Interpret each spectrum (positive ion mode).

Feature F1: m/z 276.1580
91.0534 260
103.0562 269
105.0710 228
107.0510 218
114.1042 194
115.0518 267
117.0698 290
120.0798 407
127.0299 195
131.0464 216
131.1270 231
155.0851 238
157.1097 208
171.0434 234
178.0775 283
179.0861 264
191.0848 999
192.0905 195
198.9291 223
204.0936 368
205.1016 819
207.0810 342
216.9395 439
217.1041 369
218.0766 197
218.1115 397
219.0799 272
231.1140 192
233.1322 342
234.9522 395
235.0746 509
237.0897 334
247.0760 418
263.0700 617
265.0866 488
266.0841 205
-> Ion formula probably C16H22NO3+. The call may need more than this one scan. Much of the strong signal is not assigned to this ion. Retention 3.1 min.

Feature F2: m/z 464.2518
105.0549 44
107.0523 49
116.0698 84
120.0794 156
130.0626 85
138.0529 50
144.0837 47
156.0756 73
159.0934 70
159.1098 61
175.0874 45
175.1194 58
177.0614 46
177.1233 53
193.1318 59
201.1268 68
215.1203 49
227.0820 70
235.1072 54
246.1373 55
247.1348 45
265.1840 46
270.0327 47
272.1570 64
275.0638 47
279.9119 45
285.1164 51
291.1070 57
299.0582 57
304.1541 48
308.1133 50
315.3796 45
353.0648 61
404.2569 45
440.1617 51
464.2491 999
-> Ion formula probably C25H35N3NaO4+. Another ion of the same compound would help confirm this. Retention 3.1 min.
Annotated peaks: 105.0549 = C4H9O3+; 116.0698 = C5H10NO2+; 120.0794 = C6H11NNa+; 130.0626 = C7H9NNa+; 138.0529 = C5H9NNaO2+; 175.0874 = C10H11N2O+; 177.1233 = C7H17N2O3+; 193.1318 = C9H18N2NaO+; 201.1268 = C14H17O+; 235.1072 = C12H15N2O3+; 265.1840 = C19H23N+•; 272.1570 = C10H23N3NaO4+; 304.1541 = C17H22NO4+; 308.1133 = C16H17N2NaO3+•; 464.2491 = C25H35N3NaO4+ precursor

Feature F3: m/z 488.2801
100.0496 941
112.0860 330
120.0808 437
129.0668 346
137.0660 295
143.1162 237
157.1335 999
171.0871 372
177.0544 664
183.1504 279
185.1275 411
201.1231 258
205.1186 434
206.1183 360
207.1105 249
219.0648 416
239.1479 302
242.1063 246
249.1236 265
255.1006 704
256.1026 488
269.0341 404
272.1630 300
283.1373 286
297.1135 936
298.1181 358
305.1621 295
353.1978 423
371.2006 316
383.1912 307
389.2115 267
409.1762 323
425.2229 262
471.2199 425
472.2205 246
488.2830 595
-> Fragments with one fitting formula: 171.0871 C6H11N4O2+, 120.0808 C8H10N+, 100.0496 C3H6N3O+. Retention 3.1 min.

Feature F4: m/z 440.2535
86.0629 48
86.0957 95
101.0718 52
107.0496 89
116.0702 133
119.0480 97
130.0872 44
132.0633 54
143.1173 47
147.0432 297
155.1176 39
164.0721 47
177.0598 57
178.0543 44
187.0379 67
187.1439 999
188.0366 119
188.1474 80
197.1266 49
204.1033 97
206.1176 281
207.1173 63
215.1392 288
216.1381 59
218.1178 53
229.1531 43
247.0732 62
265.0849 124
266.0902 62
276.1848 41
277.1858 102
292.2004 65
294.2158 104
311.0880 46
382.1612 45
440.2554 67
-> Ion formula probably C25H34N3O4+. Retention 3.2 min.
Structure candidates for C25H33N3O4 [M+H]+, most likely first: O=C(C=Cc1ccc(O)cc1)NCCCCNCCCNC(=O)CCc1ccc(O)cc1 (in silico) (12%); other (88%)
Annotated peaks: 86.0957 = C5H12N+; 101.0718 = C4H9N2O+; 107.0496 = C7H7O+; 116.0702 = C5H10NO2+; 130.0872 = C6H12NO2+; 143.1173 = C7H15N2O+; 187.1439 = C9H19N2O2+; 204.1033 = C12H14NO2+; 206.1176 = C12H16NO2+; 207.1173 = C16H15+; 215.1392 = C10H19N2O3+; 216.1381 = C14H18NO+; 218.1178 = C13H16NO2+; 292.2004 = C16H26N3O2+; 440.2554 = C25H34N3O4+ precursor

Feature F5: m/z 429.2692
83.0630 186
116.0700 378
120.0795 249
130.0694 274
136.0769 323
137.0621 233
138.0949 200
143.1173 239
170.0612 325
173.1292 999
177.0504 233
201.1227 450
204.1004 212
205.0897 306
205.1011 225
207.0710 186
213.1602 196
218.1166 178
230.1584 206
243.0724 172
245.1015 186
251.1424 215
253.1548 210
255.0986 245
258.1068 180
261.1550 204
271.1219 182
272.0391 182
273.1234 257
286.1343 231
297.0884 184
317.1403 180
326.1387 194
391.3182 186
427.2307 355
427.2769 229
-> Ion formula probably C20H37N4O6+. A better scan would help confirm this. Retention 3.3 min.

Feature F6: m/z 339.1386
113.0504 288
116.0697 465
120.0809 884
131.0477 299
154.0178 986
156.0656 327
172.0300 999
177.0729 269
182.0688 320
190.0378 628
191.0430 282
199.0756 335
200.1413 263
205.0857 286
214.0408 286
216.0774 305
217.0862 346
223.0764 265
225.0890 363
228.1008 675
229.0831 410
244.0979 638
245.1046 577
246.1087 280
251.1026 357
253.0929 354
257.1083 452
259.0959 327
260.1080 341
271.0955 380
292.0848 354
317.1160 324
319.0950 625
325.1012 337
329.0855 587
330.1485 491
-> Fragments with one fitting formula: 120.0809 C8H10N+, 116.0697 C5H10NO2+. Retention 3.3 min.

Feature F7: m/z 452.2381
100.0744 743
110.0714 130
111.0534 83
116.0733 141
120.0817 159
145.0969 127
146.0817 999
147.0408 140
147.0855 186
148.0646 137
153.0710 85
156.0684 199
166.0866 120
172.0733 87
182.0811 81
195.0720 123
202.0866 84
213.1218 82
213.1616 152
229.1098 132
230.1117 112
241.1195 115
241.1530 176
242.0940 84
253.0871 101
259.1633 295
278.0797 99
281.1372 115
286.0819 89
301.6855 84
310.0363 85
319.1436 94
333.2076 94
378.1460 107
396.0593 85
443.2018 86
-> Ion formula probably C22H34N3O7+. A better scan would help confirm this. Retention 3.3 min.

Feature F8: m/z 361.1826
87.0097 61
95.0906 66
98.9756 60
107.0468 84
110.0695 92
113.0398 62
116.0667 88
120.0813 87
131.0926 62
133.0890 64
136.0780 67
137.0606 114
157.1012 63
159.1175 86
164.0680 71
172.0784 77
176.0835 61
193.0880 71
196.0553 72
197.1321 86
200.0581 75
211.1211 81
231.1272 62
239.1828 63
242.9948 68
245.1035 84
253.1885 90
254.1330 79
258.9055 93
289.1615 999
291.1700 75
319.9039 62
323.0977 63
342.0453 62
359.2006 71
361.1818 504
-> Fragments with one fitting formula: 159.1175 C12H15+, 157.1012 C12H13+, 137.0606 C8H9O2+, 120.0813 C8H10N+. Retention 3.4 min.

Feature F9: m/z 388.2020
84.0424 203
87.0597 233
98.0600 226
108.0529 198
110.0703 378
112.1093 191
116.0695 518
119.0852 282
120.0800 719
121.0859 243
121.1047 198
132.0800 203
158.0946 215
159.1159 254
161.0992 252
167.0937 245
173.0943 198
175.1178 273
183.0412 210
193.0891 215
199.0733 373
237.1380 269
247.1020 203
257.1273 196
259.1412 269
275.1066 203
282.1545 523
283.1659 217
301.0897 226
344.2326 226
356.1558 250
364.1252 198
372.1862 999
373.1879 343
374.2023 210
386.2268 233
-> Fragments with one fitting formula: 132.0800 C9H10N+, 120.0800 C8H10N+, 119.0852 C9H11+. Retention 3.4 min.

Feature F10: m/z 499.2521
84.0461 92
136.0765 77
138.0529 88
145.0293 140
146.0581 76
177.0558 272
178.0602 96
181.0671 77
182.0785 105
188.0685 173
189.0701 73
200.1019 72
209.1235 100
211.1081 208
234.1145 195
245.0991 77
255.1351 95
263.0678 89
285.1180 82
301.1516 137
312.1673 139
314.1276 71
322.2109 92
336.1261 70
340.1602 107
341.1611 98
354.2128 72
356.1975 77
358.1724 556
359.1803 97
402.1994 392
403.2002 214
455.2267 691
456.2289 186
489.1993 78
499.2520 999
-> Likely formula C24H36N4O6 ([M+Na]+, ion C24H36N4NaO6+). Another ion of the same compound would help confirm this. Retention 3.5 min.
Annotated peaks: 136.0765 = C8H10NO+; 138.0529 = C5H9NNaO2+; 145.0293 = C9H5O2+; 146.0581 = C7H9NNaO+; 177.0558 = C10H9O3+; 182.0785 = C7H13NNaO3+; 188.0685 = C9H11NNaO2+; 209.1235 = C6H17N4O4+; 234.1145 = C16H14N2+•; 245.0991 = C9H18NaO6+; 312.1673 = C16H23N3NaO2+; 314.1276 = C17H18N2O4+•; 358.1724 = C17H25N3NaO4+; 359.1803 = C17H26N3NaO4+•; 402.1994 = C19H29N3NaO5+; 499.2520 = C24H36N4NaO6+ precursor

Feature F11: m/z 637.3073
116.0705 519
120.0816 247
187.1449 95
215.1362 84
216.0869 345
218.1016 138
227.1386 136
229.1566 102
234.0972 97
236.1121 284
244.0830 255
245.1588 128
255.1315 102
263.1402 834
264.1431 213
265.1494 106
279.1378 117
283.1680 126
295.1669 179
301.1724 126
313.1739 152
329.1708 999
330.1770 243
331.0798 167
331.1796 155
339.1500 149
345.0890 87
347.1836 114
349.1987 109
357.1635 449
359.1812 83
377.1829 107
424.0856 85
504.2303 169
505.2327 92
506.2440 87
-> Fragments with one fitting formula: 120.0816 C8H10N+, 116.0705 C5H10NO2+. Retention 3.6 min.

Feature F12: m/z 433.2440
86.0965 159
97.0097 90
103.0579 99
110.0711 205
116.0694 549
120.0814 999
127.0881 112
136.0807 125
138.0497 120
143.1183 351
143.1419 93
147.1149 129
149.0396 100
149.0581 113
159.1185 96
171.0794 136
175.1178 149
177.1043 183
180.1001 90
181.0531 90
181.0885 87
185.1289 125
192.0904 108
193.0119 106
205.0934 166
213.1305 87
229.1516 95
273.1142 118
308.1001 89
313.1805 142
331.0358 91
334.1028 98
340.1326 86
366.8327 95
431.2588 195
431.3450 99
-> Likely formula C22H32N4O5 ([M+H]+, ion C22H33N4O5+). A better scan would help confirm this. Retention 3.6 min.
Annotated peaks: 86.0965 = C5H12N+; 110.0711 = C5H8N3+; 120.0814 = C8H10N+; 143.1183 = C7H15N2O+; 149.0581 = C7H7N3O+•; 171.0794 = C10H9N3+•; 185.1289 = C9H17N2O2+; 192.0904 = C10H12N2O2+•; 205.0934 = C6H13N4O4+; 273.1142 = C19H15NO+•; 313.1805 = C20H25O3+

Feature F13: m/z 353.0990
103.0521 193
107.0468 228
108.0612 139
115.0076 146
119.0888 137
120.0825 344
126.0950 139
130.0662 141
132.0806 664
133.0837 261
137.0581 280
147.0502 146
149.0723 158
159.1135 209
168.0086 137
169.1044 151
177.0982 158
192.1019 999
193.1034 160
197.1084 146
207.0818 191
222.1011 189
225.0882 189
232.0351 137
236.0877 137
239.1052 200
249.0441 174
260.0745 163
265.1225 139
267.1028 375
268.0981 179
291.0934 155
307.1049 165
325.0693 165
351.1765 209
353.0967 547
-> Precursor loses C2H4 to 325.0693. Fragments with one fitting formula: 132.0806 C9H10N+, 130.0662 C9H8N+. Retention 3.7 min.

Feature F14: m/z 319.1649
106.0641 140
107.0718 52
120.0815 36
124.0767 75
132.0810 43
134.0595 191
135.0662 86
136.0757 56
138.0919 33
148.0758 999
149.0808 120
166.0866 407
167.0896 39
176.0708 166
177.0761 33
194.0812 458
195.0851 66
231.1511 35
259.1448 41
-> Likely formula C17H22N2O4 ([M+H]+, ion C17H23N2O4+). Retention 3.8 min.
Annotated peaks: 124.0767 = C7H10NO+; 132.0810 = C9H10N+; 134.0595 = C8H8NO+; 135.0662 = C5H11O4+; 136.0757 = C8H10NO+; 148.0758 = C9H10NO+; 166.0866 = C9H12NO2+; 176.0708 = C10H10NO2+; 194.0812 = C10H12NO3+; 259.1448 = C15H19N2O2+

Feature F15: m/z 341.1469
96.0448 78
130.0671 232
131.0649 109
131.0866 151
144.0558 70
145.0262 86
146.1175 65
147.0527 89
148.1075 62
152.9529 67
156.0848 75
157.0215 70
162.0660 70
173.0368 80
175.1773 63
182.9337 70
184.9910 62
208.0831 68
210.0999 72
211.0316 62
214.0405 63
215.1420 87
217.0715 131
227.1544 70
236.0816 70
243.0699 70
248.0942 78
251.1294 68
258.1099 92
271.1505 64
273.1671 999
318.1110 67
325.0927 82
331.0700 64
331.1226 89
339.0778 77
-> Ion formula probably C17H22N2NaO4+. Another ion of the same compound would help confirm this. Much of the strong signal is not assigned to this ion. Retention 3.9 min.

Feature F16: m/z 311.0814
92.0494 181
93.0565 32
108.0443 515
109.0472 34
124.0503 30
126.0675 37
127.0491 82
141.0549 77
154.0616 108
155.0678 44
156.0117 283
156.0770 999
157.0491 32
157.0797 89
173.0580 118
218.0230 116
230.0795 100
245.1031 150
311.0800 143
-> [M+H]+ of C12H14N4O4S, probably Sulfadimethoxine, COc1cc(NS(=O)(=O)c2ccc(N)cc2)nc(OC)n1. Class: Benzene and substituted derivatives. Retention 3.9 min.
Structure candidates for C12H14N4O4S [M+H]+, most likely first: Sulfadimethoxine, COc1cc(NS(=O)(=O)c2ccc(N)cc2)nc(OC)n1 (78%); sulphamoprine, COc1cc(OC)nc(NS(=O)(=O)c2ccc(N)cc2)n1 (9%); Sulfadoxine, COc1ncnc(NS(=O)(=O)c2ccc(N)cc2)c1OC (5%); other (8%)
Annotated peaks: 92.0494 = C6H6N+; 108.0443 = C6H6NO+; 141.0549 = C7H9O3+; 154.0616 = C6H8N3O2+; 156.0117 = C6H6NO2S+; 156.0770 = C6H10N3O2+; 173.0580 = C9H7N3O+•; 218.0230 = C6H8N3O4S+; 245.1031 = C12H13N4O2+; 311.0800 = C12H15N4O4S+ precursor

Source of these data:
Organism: Mus musculus
Acquired on: maXis
Treatment: GOS in drinking water
Time: day of treatment: d3
Treatment stage: Treatment
Method: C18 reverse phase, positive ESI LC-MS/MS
Material: feces
Keywords: Metabolomics
